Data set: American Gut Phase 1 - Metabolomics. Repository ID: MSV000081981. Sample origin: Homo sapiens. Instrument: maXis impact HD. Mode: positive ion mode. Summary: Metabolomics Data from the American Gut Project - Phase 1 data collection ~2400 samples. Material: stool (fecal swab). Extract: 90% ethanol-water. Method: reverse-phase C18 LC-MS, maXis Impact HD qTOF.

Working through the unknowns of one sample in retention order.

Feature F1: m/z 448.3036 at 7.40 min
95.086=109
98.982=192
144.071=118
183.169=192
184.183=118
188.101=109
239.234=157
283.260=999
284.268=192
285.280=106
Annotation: The ion is C26H42NO5+. This scan alone may not settle the call. Some main peaks are unassigned, so the spectrum may be mixed.

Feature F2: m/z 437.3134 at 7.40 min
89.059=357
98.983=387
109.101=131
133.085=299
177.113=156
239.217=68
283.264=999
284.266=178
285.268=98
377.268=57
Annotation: Best ion formula, uncertain: C28H41N2O2+. This scan alone may not settle the call.
Peak assignments: 283.264 C18H35O2+ loss of C10H6N2 | 109.101 C8H13+

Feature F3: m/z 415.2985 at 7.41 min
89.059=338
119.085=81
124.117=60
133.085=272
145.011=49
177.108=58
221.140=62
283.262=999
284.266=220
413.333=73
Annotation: By mass alone: 119.085 C9H11+, 89.059 C4H9O2+. Often a marker: 89.059 (polyethylene glycol unit); isomers are possible. No confident formula. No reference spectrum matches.

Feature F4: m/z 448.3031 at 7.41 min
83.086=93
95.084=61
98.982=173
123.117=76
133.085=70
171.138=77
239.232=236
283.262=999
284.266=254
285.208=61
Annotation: Best ion formula, uncertain: C26H42NO5+. This scan alone may not settle the call.
Peak assignments: 283.262 C18H35O2+ loss of C8H7NO3 | 171.138 C10H19O2+ | 123.117 C9H15+ | 83.086 C6H11+

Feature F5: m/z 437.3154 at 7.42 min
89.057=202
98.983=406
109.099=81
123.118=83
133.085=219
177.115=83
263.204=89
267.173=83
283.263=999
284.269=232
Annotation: Best ion formula, uncertain: C28H41N2O2+. This scan alone may not settle the call.

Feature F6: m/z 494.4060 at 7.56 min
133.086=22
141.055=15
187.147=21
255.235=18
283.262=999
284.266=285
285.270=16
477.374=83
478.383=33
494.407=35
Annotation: The ion is C26H56NO7+. Some main peaks are unassigned, so the spectrum may be mixed.

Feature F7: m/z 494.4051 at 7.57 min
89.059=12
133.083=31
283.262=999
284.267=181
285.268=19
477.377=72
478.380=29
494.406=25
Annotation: The ion is C26H56NO7+. Some main peaks are unassigned, so the spectrum may be mixed.

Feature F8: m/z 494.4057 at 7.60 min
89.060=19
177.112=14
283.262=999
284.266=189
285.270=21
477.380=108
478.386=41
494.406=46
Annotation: The ion is C26H56NO7+. Some main peaks are unassigned, so the spectrum may be mixed.

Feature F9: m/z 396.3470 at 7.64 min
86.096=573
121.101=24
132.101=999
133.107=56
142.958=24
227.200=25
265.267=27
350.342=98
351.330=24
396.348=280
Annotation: Likely formula C24H45NO3 ([M+H]+, ion C24H46NO3+).
Peak assignments: 396.348 C24H46NO3+ precursor | 350.342 C23H44NO+ loss of CH2O2 | 132.101 C6H14NO2+ | 86.096 C5H12N+

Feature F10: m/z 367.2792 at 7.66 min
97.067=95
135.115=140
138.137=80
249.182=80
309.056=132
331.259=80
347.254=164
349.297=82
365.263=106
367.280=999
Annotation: Best ion formula, uncertain: C20H40NaO4+. This scan alone may not settle the call.

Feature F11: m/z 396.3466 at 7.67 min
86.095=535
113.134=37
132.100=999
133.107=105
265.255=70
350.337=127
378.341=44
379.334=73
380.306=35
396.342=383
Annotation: The ion is C24H46NO3+. This scan alone may not settle the call.

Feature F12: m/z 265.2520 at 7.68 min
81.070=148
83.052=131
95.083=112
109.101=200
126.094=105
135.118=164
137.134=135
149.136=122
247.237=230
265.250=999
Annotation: By mass alone: 135.118 C10H15+, 109.101 C8H13+, 81.070 C6H9+. No confident formula. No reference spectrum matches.

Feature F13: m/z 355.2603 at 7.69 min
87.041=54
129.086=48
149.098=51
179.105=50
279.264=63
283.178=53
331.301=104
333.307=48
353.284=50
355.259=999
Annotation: The ion is C22H36NaO2+. Another ion of the same compound would help confirm this.

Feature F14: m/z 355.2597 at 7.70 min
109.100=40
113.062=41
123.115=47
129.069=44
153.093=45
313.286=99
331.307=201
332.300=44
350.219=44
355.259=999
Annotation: The ion is C22H36NaO2+. Another ion of the same compound would help confirm this.

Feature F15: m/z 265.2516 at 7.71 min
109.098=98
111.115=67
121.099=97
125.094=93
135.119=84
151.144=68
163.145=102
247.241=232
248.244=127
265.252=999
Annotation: The ion is C18H33O+.

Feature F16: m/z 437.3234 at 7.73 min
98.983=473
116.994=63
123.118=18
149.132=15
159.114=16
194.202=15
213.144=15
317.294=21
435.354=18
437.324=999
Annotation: Best ion formula, uncertain: C24H46NaO5+. Another ion of the same compound would help confirm this.

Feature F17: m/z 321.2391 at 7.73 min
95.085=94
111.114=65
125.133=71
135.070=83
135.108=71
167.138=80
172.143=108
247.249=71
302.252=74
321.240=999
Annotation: Best ion formula, uncertain: C18H34NaO3+. This scan alone may not settle the call.

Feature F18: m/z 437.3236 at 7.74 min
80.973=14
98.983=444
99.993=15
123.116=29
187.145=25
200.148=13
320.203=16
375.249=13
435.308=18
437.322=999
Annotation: Best ion formula, uncertain: C24H46NaO5+. Another ion of the same compound would help confirm this.

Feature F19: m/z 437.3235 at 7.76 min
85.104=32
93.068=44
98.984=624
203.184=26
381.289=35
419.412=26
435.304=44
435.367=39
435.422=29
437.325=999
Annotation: Best ion formula, uncertain: C24H46NaO5+. Another ion of the same compound would help confirm this.

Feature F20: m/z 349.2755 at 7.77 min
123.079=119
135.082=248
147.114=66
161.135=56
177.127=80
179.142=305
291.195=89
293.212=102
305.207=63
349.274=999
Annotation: Best ion formula, uncertain: C22H37O3+. This scan alone may not settle the call.

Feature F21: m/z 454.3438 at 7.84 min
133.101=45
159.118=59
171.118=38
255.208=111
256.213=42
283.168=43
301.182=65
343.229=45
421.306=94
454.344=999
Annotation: By mass alone: 133.101 C10H13+. No confident formula. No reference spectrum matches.

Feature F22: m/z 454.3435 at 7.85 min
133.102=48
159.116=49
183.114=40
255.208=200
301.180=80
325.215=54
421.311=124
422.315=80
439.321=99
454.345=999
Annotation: Losses from the precursor: CH4O to 422.315. By mass alone: 159.116 C12H15+, 133.102 C10H13+. No confident formula. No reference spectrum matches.

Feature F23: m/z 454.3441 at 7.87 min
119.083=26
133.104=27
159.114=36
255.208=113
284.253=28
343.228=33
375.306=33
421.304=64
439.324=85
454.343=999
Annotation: No confident formula. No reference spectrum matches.

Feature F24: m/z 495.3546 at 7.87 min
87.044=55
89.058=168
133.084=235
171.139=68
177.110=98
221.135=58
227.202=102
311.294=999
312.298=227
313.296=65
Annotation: Best ion formula, uncertain: C24H52N2O6P+. This scan alone may not settle the call.
Peak assignments: 311.294 C20H39O2+ loss of C4H13N2O4P | 87.044 C4H7O2+

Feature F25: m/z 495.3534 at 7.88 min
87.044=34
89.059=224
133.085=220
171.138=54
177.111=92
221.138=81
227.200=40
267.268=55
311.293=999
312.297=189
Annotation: Best ion formula, uncertain: C24H52N2O6P+. This scan alone may not settle the call.
Peak assignments: 311.293 C20H39O2+ loss of C4H13N2O4P | 267.268 C18H35O+ | 227.200 C14H27O2+ | 171.138 C10H19O2+

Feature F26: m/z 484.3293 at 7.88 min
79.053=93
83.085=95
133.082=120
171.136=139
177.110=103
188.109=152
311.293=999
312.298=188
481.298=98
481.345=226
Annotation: By mass alone: 83.085 C6H11+, 79.053 C6H7+. No confident formula. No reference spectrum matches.

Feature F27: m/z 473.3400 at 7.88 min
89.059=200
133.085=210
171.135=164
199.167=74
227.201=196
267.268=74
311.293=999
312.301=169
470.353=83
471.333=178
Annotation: Tentatively Phylloquinone, CC(=CCC1=C(C)C(=O)c2ccccc2C1=O)CCCC(C)CCCC(C)CCCC(C)C or a related isomer (C31H46O2, [M+Na]+). This scan alone may not settle the call.
Ranked candidates for C31H46O2 [M+Na]+: Phylloquinone, CC(=CCC1=C(C)C(=O)c2ccccc2C1=O)CCCC(C)CCCC(C)CCCC(C)C, p=53% | other, p=47%
Peak assignments: 311.293 C20H39O2+ loss of C11H7Na | 267.268 C18H35O+ | 227.201 C14H27O2+

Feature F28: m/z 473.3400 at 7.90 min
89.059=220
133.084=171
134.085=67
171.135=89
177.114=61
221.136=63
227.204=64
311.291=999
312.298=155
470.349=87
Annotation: Best ion formula, uncertain: C31H46NaO2+. This scan alone may not settle the call.

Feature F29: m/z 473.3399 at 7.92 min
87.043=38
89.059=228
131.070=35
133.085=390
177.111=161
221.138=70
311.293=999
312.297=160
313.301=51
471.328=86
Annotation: Tentatively Phylloquinone, CC(=CCC1=C(C)C(=O)c2ccccc2C1=O)CCCC(C)CCCC(C)CCCC(C)C or a related isomer (C31H46O2, [M+Na]+). This scan alone may not settle the call.
Ranked candidates for C31H46O2 [M+Na]+: Phylloquinone, CC(=CCC1=C(C)C(=O)c2ccccc2C1=O)CCCC(C)CCCC(C)CCCC(C)C, p=54% | other, p=46%
Peak assignments: 311.293 C20H39O2+ loss of C11H7Na

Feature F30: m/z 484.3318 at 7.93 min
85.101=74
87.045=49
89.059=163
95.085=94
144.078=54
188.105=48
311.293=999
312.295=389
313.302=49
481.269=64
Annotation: By mass alone: 95.085 C7H11+, 89.059 C4H9O2+, 85.101 C6H13+. Often a marker: 89.059 (polyethylene glycol unit); isomers are possible. No confident formula. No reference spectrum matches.

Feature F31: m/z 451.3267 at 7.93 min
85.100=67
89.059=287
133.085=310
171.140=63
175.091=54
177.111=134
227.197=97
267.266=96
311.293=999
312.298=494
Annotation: By mass alone: 89.059 C4H9O2+, 85.100 C6H13+. Often a marker: 89.059 (polyethylene glycol unit); isomers are possible. No confident formula. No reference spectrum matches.

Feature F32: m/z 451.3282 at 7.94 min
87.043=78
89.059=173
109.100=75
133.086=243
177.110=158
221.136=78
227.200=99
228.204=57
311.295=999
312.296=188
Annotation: By mass alone: 133.086 C6H13O3+, 89.059 C4H9O2+, 87.043 C4H7O2+. Often a marker: 133.086 (polyethylene glycol unit), 89.059 (polyethylene glycol unit); isomers are possible. No confident formula. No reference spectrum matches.

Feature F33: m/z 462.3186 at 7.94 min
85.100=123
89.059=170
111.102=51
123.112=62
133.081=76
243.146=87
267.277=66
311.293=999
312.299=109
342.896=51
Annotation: Best ion formula, uncertain: C27H44NO5+. This scan alone may not settle the call.
Peak assignments: 311.293 C20H39O2+ loss of C7H5NO3

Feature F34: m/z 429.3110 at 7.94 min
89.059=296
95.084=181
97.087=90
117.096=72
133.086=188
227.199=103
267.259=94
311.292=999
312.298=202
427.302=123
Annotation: Best ion formula, uncertain: C26H41N2O3+. This scan alone may not settle the call.
